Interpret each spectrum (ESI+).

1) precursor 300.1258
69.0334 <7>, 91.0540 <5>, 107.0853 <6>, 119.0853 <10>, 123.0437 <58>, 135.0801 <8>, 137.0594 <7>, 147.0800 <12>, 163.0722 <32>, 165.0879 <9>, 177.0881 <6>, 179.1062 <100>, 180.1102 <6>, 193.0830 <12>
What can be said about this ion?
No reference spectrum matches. Formula: undetermined. Fragments with one fitting formula: 135.0801 C9H11O+, 123.0437 C7H7O2+, 119.0853 C9H11+, 107.0853 C8H11+, 69.0334 C4H5O+. Observed at 3.6 min.

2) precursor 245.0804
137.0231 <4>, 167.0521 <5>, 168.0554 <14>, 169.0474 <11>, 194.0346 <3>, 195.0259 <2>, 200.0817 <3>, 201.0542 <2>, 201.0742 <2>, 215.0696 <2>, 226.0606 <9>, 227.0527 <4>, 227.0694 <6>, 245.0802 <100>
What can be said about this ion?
C14H13O4+; most likely C14H12O4 as [M+H]+. No structure assigned. Observed at 3.7 min.

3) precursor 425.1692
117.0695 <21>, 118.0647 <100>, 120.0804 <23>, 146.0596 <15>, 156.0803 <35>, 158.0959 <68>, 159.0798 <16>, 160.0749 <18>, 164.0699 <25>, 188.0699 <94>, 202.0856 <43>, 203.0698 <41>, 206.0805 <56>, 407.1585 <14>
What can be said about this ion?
C23H25N2O6+; most likely C23H24N2O6 as [M+H]+. No structure assigned. Estimated probability 0.75. Observed at 3.4 min.
Fragment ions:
117.0695 = C9H9+
118.0647 = C8H8N+
120.0804 = C8H10N+
146.0596 = C9H8NO+
156.0803 = C11H10N+
158.0959 = C11H12N+
159.0798 = C11H11O+
160.0749 = C10H10NO+
164.0699 = C9H10NO2+
188.0699 = C11H10NO2+
202.0856 = C12H12NO2+
203.0698 = C12H11O3+
206.0805 = C11H12NO3+
407.1585 = C23H23N2O5+

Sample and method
Species: Alternaria
Acquired on: Q Exactive
Sample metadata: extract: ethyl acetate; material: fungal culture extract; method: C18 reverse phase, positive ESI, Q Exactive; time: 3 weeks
Title: Chemical and Genetic Fungal Diversity
Accession: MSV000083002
